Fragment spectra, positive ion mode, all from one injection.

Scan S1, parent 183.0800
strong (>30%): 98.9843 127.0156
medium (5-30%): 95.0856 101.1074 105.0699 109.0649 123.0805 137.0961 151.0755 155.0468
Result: By mass alone: 109.0649 C7H9O+, 105.0699 C8H9+, 101.1074 C5H13N2+, 95.0856 C7H11+. It comes off at 5.4 min.

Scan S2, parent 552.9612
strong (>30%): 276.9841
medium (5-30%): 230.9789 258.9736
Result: Reads as inorganic or metal-containing ion. It comes off at 5.0 min.

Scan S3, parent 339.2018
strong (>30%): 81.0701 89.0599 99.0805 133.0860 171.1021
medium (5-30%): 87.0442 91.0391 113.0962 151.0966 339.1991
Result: Fragments: 133.0860 C6H13O3+, 89.0599 C4H9O2+. C15H31O8+; most likely C15H30O8 as [M+H]+. No structure assigned. It comes off at 5.2 min.

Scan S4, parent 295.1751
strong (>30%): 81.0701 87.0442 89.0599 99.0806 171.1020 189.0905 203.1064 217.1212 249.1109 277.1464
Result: C13H27O7+; most likely C13H26O7 as [M+H]+. No structure assigned. This scan alone may not settle the call. It comes off at 4.9 min.

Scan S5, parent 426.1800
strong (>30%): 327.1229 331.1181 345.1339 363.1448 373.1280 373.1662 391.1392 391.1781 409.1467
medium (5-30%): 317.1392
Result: Unassigned. It comes off at 4.9 min.

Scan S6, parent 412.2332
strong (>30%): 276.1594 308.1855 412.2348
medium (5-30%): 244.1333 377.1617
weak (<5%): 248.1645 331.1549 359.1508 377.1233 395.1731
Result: Ion formula probably C21H34NO7+. This scan alone may not settle the call. It comes off at 5.2 min.

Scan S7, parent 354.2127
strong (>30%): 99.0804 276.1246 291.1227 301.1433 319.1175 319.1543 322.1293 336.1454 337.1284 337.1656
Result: By mass alone: 99.0804 C6H11O+. It comes off at 4.9 min.

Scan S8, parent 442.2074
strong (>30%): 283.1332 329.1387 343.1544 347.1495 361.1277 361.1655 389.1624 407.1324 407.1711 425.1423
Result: Losses from the precursor: H2O + NH3 to 407.1711. Main product ions: 407.1711 C21H27O8+, 361.1655 C20H25O6+, 361.1277 C19H21O7+, 347.1495 C19H23O6+, 343.1544 C20H23O5+, 329.1387 C19H21O5+. C21H32NO9+; most likely C21H28O9 as [M+NH4]+. No structure assigned. It comes off at 5.4 min.

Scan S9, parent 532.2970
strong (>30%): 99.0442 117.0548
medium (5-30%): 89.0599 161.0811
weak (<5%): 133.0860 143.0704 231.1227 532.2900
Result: Fragment formulas: 161.0811 C7H13O4+, 133.0860 C6H13O3+, 117.0548 C5H9O3+, 99.0442 C5H7O2+, 89.0599 C4H9O2+. Tentatively O=C(O)CCOCCOCCOCCOCCOCCOCCOCCOCCOCCC(=O)O or a related isomer (C22H42O13, [M+NH4]+). Likely class: Carboxylic acids and derivatives. It comes off at 5.1 min.
Structure candidates for C22H42O13 [M+NH4]+, most likely first: O=C(O)CCOCCOCCOCCOCCOCCOCCOCCOCCOCCC(=O)O 0.38; O=C(CCOCCC(=O)OCCOCCOCCOCCO)OCCOCCOCCOCCO (in silico) 0.05; other 0.57

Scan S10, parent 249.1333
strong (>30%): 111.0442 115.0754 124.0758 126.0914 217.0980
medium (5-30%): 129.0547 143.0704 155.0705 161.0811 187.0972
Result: Fragment formulas: 155.0705 C8H11O3+, 115.0754 C6H11O2+, 111.0442 C6H7O2+. C11H21O6+; most likely C11H20O6 as [M+H]+. No structure assigned. It comes off at 4.8 min.

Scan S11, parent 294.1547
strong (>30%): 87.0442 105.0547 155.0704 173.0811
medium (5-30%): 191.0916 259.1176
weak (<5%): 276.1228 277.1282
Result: Assigned ions: 259.1176 C12H19O6+, 191.0916 C8H15O5+, 173.0811 C8H13O4+, 155.0704 C8H11O3+, 105.0547 C4H9O3+, 87.0442 C4H7O2+. Tentatively 3R-[3R-(3R-Hydroxybutyryloxy)-butyryloxy)buteric acid, CC(O)CC(=O)OC(C)CC(=O)OC(C)CC(=O)O (C12H20O7, [M+NH4]+). Likely class: Carboxylic acids and derivatives. It comes off at 5.0 min.
Structure candidates for C12H20O7 [M+NH4]+, most likely first: 3R-[3R-(3R-Hydroxybutyryloxy)-butyryloxy)buteric acid, CC(O)CC(=O)OC(C)CC(=O)OC(C)CC(=O)O 0.70; other 0.30

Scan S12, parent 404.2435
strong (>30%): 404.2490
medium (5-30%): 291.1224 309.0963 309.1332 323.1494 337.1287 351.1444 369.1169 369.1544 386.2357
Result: No annotation. It comes off at 4.9 min.

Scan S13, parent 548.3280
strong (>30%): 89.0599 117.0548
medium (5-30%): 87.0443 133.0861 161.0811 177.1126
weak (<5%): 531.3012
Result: Assigned ions: 177.1126 C8H17O4+, 161.0811 C7H13O4+, 133.0861 C6H13O3+, 117.0548 C5H9O3+, 89.0599 C4H9O2+, 87.0443 C4H7O2+. Likely COC(=O)COCCOCCOCCOCCOCCOCCOCCOCCOCCOCCO (C23H46O13, [M+NH4]+). Likely class: Carboxylic acids and derivatives. It comes off at 5.0 min.
Structure candidates for C23H46O13 [M+NH4]+, most likely first: COC(=O)COCCOCCOCCOCCOCCOCCOCCOCCOCCOCCO 0.73; O=C(O)CCOCCOCCOCCOCCOCCOCCOCCOCCOCCOCCO 0.04; other 0.23

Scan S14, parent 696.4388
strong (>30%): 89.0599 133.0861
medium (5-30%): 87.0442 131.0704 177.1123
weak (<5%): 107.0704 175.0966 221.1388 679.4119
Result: Fragments: 177.1123 C8H17O4+, 133.0861 C6H13O3+, 89.0599 C4H9O2+, 87.0442 C4H7O2+. Likely HO-PEG15-OH, OCCOCCOCCOCCOCCOCCOCCOCCOCCOCCOCCOCCOCCOCCOCCO (C30H62O16, [M+NH4]+). Likely class: Organooxygen compounds. It comes off at 4.9 min.
Structure candidates for C30H62O16 [M+NH4]+, most likely first: HO-PEG15-OH, OCCOCCOCCOCCOCCOCCOCCOCCOCCOCCOCCOCCOCCOCCOCCO 0.89; other 0.11

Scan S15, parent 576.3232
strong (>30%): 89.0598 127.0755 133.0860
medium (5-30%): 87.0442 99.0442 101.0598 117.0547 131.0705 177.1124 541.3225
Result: Fragment formulas: 133.0860 C6H13O3+, 127.0755 C7H11O2+, 89.0598 C4H9O2+, 87.0442 C4H7O2+. C24H50NO14+; most likely C24H46O14 as [M+NH4]+. No structure assigned. It comes off at 5.3 min.
Structure candidates for C24H46O14 [M+NH4]+, most likely first: O=C(O)CCOCCOCCOCCOCCOCCOCCOCCOCCOCCOCCC(=O)O 0.37; other 0.63

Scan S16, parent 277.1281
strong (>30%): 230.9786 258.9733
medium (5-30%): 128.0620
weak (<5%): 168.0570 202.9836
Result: Ion formula C12H21O7+; adduct and structure open. This scan alone may not settle the call. Much of the strong signal is not assigned to this ion. It comes off at 5.0 min.

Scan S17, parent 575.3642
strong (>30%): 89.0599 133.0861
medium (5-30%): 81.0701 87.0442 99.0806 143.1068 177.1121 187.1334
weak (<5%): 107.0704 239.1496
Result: Peaks explained: 133.0861 C6H13O3+, 99.0806 C6H11O+, 89.0599 C4H9O2+, 87.0442 C4H7O2+. Ion formula probably C26H55O13+. Likely class: Organooxygen compounds. It comes off at 5.4 min.

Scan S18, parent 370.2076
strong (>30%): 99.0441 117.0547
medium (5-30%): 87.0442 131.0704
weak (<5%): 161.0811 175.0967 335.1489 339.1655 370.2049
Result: Fragments: 117.0547 C5H9O3+, 99.0441 C5H7O2+. Tentatively COC(=O)CCOCCOCCOCCOCCOCCC(=O)O or a related isomer (C15H28O9, [M+NH4]+). Likely class: Carboxylic acids and derivatives. It comes off at 5.2 min.
Structure candidates for C15H28O9 [M+NH4]+, most likely first: COC(=O)CCOCCOCCOCCOCCOCCC(=O)O 0.36; COC(=O)CCOCCOCCOCCOCCOCC(=O)OC 0.16; other 0.48

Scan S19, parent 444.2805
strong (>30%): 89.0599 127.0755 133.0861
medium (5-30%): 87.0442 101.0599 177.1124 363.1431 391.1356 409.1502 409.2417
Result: Assigned ions: 177.1124 C8H17O4+, 133.0861 C6H13O3+, 127.0755 C7H11O2+, 89.0599 C4H9O2+. C19H42NO10+; most likely C19H38O10 as [M+NH4]+. No structure assigned. It comes off at 4.8 min.

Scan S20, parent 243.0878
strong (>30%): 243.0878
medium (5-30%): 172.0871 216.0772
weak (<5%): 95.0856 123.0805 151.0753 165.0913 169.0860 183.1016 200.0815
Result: Losses from the precursor: HCN to 216.0772, HNCO to 200.0815. Main product ions: 216.0772 C11H10N3O2+, 200.0815 C11H10N3O+, 172.0871 C10H10N3+. [M+H]+ of C12H10N4O2; probably lumichrome, Cc1cc2nc3[nH]c(=O)[nH]c(=O)c3nc2cc1C or a near isomer. It comes off at 5.3 min.

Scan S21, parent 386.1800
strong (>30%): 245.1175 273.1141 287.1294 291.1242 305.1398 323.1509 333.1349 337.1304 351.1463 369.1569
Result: C18H28NO8+; most likely C18H24O8 as [M+NH4]+. No structure assigned. It comes off at 5.2 min.

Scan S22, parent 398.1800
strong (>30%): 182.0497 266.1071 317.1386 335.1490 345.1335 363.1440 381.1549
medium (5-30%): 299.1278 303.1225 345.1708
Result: C19H28NO8+; most likely C19H24O8 as [M+NH4]+. No structure assigned. It comes off at 5.1 min.

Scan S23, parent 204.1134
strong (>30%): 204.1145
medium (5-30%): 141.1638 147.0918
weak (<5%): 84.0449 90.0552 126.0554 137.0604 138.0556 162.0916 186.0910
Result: By mass alone: 147.0918 C9H11N2+, 137.0604 C8H9O2+, 84.0449 C4H6NO+. It comes off at 5.3 min.

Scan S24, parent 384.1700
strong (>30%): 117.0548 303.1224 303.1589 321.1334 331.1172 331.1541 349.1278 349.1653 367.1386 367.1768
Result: Reads as metal adduct ion. It comes off at 5.4 min.

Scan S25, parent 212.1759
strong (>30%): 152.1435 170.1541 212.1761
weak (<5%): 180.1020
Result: Main product ions: 170.1541 C10H20NO+, 152.1435 C10H18N+. C11H22N3O+; most likely C11H21N3O as [M+H]+. No structure assigned. It comes off at 5.2 min.

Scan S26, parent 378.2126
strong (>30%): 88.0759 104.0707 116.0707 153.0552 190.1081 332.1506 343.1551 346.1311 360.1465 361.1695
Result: Fragments: 190.1081 C8H16NO4+, 153.0552 C8H9O3+, 116.0707 C5H10NO2+, 104.0707 C4H10NO2+, 88.0759 C4H10NO+. Ion formula probably C17H32NO8+. It comes off at 5.3 min.

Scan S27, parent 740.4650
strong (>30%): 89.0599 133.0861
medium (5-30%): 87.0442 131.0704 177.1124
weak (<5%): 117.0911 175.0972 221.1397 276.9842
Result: Fragment formulas: 177.1124 C8H17O4+, 133.0861 C6H13O3+, 89.0599 C4H9O2+, 87.0442 C4H7O2+. Likely HO-PEG16-OH, OCCOCCOCCOCCOCCOCCOCCOCCOCCOCCOCCOCCOCCOCCOCCOCCO (C32H66O17, [M+NH4]+). Likely class: Organooxygen compounds. It comes off at 5.0 min.
Structure candidates for C32H66O17 [M+NH4]+, most likely first: HO-PEG16-OH, OCCOCCOCCOCCOCCOCCOCCOCCOCCOCCOCCOCCOCCOCCOCCOCCO 0.84; other 0.16

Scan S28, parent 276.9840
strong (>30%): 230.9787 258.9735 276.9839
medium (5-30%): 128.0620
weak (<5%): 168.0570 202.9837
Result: Reads as inorganic or metal-containing ion. It comes off at 5.0 min.

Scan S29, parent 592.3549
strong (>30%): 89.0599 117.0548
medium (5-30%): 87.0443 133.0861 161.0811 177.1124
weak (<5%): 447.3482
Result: Likely COC(=O)COCCOCCOCCOCCOCCOCCOCCOCCOCCOCCOCCO (C25H50O14, [M+NH4]+). Likely class: Carboxylic acids and derivatives. It comes off at 5.1 min.
Structure candidates for C25H50O14 [M+NH4]+, most likely first: COC(=O)COCCOCCOCCOCCOCCOCCOCCOCCOCCOCCOCCO 0.74; other 0.26

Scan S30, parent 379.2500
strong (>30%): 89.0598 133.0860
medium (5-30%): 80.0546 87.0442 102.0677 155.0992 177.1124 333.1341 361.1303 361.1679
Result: Ion formula probably C22H35O5+. It comes off at 5.0 min.

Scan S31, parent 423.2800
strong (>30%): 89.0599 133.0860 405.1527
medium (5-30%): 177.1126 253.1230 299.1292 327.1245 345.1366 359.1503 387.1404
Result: By mass alone: 133.0860 C6H13O3+, 89.0599 C4H9O2+. Commonly read as 133.0860 (polyethylene glycol unit), 89.0599 (polyethylene glycol unit), though other structures fit. It comes off at 5.2 min.

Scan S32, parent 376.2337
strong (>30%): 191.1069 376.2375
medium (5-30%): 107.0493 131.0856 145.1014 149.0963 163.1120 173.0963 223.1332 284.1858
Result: Ranked ion formulas (unconfirmed): C18H34NO7+ 0.89. If right, neutral C18H33NO7, [M+H]+. If C18H34NO7+: peaks explained: 191.1069 C12H15O2+, 173.0963 C12H13O+, 149.0963 C10H13O+, 145.1014 C11H13+. It comes off at 4.9 min.

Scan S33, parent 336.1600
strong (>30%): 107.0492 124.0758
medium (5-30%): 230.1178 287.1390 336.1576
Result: Fragment formulas: 230.1178 C14H16NO2+, 124.0758 C7H10NO+, 107.0492 C7H7O+. Tentatively 2-[[bis[(2-hydroxyphenyl)methyl]amino]methyl]phenol, Oc1ccccc1CN(Cc1ccccc1O)Cc1ccccc1O or a related isomer (C21H21NO3, [M+H]+). It comes off at 5.2 min.
Structure candidates for C21H21NO3 [M+H]+, most likely first: 2-[[bis[(2-hydroxyphenyl)methyl]amino]methyl]phenol, Oc1ccccc1CN(Cc1ccccc1O)Cc1ccccc1O 0.29; other 0.71

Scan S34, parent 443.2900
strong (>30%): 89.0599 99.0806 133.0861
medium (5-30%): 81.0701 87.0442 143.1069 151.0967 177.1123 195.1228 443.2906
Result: By mass alone: 133.0861 C6H13O3+, 99.0806 C6H11O+, 89.0599 C4H9O2+, 87.0442 C4H7O2+, 81.0701 C6H9+. Commonly read as 133.0861 (polyethylene glycol unit), 89.0599 (polyethylene glycol unit), though other structures fit. Ranked ion formulas (unconfirmed): C22H45NaO5P+ 0.11. It comes off at 4.9 min.

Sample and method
Source given for the study: environmental samples
MS platform: Q Exactive
Setting: coral reef, Moorea
Material: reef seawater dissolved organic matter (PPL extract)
Extract: solid-phase extraction (PPL)
Data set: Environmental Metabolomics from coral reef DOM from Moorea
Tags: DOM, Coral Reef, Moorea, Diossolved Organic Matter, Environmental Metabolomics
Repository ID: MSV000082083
